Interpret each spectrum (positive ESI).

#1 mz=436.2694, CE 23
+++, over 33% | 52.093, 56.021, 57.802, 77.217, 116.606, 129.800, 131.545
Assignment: Ion formula probably C24H38NO6+. This ion alone may not settle the call. Some main peaks are unassigned, so the spectrum may be mixed. tR 3.2 min.

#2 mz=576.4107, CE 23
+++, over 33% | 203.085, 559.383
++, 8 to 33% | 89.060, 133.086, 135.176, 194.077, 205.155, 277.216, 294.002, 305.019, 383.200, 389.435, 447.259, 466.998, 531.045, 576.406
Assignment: Likely formula C30H54O9 ([M+NH4]+, ion C30H58NO9+). Class: Benzene and substituted derivatives. This scan alone may not settle the call. (p = 0.92). tR 3.2 min.
Peak formulas, by exact mass: 89.060 C4H9O2+; 133.086 C6H13O3+; 203.085 C16H11+; 277.216 C18H29O2+; 447.259 C22H39O9+; 559.383 C30H55O9+ (loss of NH3); 576.406 precursor
Ranked candidates for C30H54O9 [M+NH4]+: 44% Anapoe-X-114, CC(C)(C)CC(C)(C)c1ccc(OCCOCCOCCOCCOCCOCCOCCOCCO)cc1; 3% CCCCCCCCc1ccc(OCCOCCOCCOCCOCCOCCOCCOCCO)cc1; 53% something else

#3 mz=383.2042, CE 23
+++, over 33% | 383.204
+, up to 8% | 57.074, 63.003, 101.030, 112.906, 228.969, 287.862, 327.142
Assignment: Ion formula probably C18H32NaO7+. This scan alone may not settle the call. tR 3.2 min.

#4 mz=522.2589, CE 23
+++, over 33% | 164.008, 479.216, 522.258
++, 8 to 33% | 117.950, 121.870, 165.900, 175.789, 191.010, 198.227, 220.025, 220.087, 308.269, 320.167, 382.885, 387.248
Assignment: Likely formula C25H42NO7P ([M+Na]+, ion C25H42NNaO7P+). Class: Glycerophospholipids. This scan alone may not settle the call. (p = 0.77). tR 3.3 min.
Peak formulas, by exact mass: 164.008 C2H8NNaO4P+; 479.216 C23H37NaO7P+ (loss of C2H5N); 522.258 precursor

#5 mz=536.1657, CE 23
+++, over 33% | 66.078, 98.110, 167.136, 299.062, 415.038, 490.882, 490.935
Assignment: Likely siloxane background ion. This scan alone may not settle the call. (p = 0.93). tR 3.3 min.

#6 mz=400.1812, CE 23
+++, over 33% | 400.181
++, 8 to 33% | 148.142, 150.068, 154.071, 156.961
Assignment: Ion formula probably C21H28NaO6+. What was isolated is the M+1 isotope of that ion. The spectrum may be mixed. tR 3.3 min.

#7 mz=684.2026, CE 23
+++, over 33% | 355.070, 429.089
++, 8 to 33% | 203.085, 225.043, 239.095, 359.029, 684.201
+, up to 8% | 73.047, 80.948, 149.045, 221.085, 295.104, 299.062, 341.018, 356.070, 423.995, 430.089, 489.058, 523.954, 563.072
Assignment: Likely siloxane background ion. (p = 0.95). tR 3.3 min.

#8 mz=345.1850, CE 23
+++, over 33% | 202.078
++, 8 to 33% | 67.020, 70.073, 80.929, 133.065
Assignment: Ion formula probably C24H25O2+. This scan alone may not settle the call. (p = 0.79). tR 3.3 min.
Peak formulas, by exact mass: 133.065 C9H9O+; 202.078 C16H10+•

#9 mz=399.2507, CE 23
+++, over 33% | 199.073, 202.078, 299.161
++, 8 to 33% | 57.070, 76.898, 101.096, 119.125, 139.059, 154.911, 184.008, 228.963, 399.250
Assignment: Likely Tri(butoxyethyl)phosphate, CCCCOCCOP(=O)(OCCOCCCC)OCCOCCCC (C18H39O7P, [M+H]+). Class: Organic phosphoric acids and derivatives. (p = 0.77). tR 3.3 min.
Peak formulas, by exact mass: 57.070 C4H9+ (piece *CCCC); 101.096 C6H13O+ (piece *CCOCCCC); 199.073 C6H16O5P+; 299.161 C12H28O6P+ (piece *OP(=O)(OCCOCCCC)OCCOCCCC); 399.250 precursor
Ranked candidates for C18H39O7P [M+H]+: 77% Tri(butoxyethyl)phosphate, CCCCOCCOP(=O)(OCCOCCCC)OCCOCCCC; 3% tris[2-(2-methylpropoxy)ethyl] phosphate, CC(C)COCCOP(=O)(OCCOCC(C)C)OCCOCC(C)C; 20% something else

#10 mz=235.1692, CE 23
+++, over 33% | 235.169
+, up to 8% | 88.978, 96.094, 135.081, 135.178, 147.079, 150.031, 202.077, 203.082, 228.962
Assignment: Ion formula probably C15H23O2+. This scan alone may not settle the call. tR 3.4 min.

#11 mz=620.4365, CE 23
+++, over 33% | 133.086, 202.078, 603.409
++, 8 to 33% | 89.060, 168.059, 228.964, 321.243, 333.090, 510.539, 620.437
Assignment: Ion formula probably C32H62NO10+. This scan alone may not settle the call. (p = 0.72). tR 3.4 min.
Peak formulas, by exact mass: 89.060 C4H9O2+; 133.086 C6H13O3+; 202.078 C16H10+•; 321.243 C20H33O3+; 603.409 C32H59O10+ (loss of NH3); 620.437 precursor
Ranked candidates for C32H58O10 [M+NH4]+: 29% CCCCCCCCc1ccc(OCCOCCOCCOCCOCCOCCOCCOCCOCCO)cc1; 71% something else

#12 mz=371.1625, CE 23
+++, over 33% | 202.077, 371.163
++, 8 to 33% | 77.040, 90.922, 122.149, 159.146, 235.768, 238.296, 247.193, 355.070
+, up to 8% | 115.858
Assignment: Likely siloxane background ion. This scan alone may not settle the call. (p = 0.93) The spectrum may be mixed. tR 3.4 min.

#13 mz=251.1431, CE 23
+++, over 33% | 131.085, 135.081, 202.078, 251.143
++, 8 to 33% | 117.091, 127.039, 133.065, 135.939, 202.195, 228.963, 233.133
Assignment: Likely formula C18H18O ([M+H]+, ion C18H19O+). The spectrum may be mixed. tR 3.4 min.

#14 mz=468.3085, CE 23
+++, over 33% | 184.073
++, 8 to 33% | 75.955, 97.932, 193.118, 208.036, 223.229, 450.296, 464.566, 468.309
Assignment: Ion formula probably C22H47NO7P+. Class: Glycerophospholipids. (p = 0.88). tR 3.4 min.
Peak formulas, by exact mass: 184.073 C5H15NO4P+; 468.309 precursor

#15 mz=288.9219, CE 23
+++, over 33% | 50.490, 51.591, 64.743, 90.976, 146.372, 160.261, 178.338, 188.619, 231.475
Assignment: Likely inorganic or metal-containing ion. This scan alone may not settle the call. (p = 0.78). tR 3.4 min.

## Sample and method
Sample origin: Homo sapiens
Mass spectrometer: Thermo Orbitrap Exploris 240
This injection: strain: HFF-hTERT fibroblasts; time: 24 hours post infection; material: cultured fibroblast cells; treatment: HCMV infection (TB40/E-GFP); chromatography: Reversed phase; Phenomenex Kinetex C18 (100 x 2.1mm,2.6um)
Data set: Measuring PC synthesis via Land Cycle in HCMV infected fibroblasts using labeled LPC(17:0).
